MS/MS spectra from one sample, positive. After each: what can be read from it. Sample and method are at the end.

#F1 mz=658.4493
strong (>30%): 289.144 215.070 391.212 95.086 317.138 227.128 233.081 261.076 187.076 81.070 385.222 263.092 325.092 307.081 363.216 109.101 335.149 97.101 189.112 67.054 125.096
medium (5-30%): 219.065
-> Low-mass fragments fit 125.096 C8H13O+, 109.101 C8H13+, 97.101 C7H13+, 95.086 C7H11+, 81.070 C6H9+, 67.054 C5H7+. Formula: undetermined. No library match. Eluted at 559 s.

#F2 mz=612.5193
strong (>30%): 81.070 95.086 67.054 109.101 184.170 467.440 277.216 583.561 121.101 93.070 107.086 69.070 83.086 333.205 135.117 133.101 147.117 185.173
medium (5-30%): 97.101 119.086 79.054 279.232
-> Ion formula probably C36H70NO6+. A better scan would help confirm this. Eluted at 559 s.

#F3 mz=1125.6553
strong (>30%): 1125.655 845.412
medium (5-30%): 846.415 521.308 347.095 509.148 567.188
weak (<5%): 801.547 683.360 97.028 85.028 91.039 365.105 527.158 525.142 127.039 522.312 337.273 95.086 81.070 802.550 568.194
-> Low-mass fragments fit 97.028 C5H5O2+, 91.039 C3H7O3+, 85.028 C4H5O2+. Formula: undetermined. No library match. Eluted at 559 s.

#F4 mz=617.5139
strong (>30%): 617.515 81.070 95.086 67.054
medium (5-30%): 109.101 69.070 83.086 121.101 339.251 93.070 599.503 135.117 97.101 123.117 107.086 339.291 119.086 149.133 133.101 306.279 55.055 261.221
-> Mass differences fit H2O to 599.503. Ion formula probably C39H69O5+. Eluted at 559 s.

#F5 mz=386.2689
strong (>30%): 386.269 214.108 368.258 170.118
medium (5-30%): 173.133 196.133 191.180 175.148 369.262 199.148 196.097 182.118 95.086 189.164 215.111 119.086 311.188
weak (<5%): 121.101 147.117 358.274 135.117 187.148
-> Mass differences fit H2O to 368.258. Peaks explained: 368.258 C24H34NO2+, 196.133 C11H18NO2+, 191.180 C14H23+, 175.148 C13H19+, 173.133 C13H17+, 170.118 C9H16NO2+. C24H36NO3+; most likely C24H35NO3 as [M+H]+. No structure assigned. Eluted at 561 s.

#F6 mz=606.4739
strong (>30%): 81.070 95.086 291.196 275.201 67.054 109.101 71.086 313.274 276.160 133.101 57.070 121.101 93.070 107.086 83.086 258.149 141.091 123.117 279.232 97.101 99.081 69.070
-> Ion formula probably C36H64NO6+. A better scan would help confirm this. Eluted at 562 s.

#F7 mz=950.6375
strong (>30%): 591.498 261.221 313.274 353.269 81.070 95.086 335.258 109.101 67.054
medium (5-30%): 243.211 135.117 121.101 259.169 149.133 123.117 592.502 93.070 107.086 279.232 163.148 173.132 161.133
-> Low-mass fragments fit 149.133 C11H17+, 135.117 C10H15+, 123.117 C9H15+, 109.101 C8H13+, 95.086 C7H11+, 93.070 C7H9+, 81.070 C6H9+, 67.054 C5H7+. Formula: undetermined. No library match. Eluted at 562 s.

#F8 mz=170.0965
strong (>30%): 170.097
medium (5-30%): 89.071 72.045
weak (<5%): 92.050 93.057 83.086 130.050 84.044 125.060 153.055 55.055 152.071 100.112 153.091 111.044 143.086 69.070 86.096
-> Mass differences fit C6H6 to 92.050. The ion is C12H12N+. Eluted at 562 s.

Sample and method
Organism or sample type: Alternaria
Instrument: Q Exactive
Study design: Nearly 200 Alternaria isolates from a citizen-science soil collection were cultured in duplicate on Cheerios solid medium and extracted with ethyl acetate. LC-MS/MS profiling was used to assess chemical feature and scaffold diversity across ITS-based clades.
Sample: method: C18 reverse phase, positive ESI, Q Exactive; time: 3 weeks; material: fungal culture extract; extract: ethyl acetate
Study: Chemical and Genetic Fungal Diversity
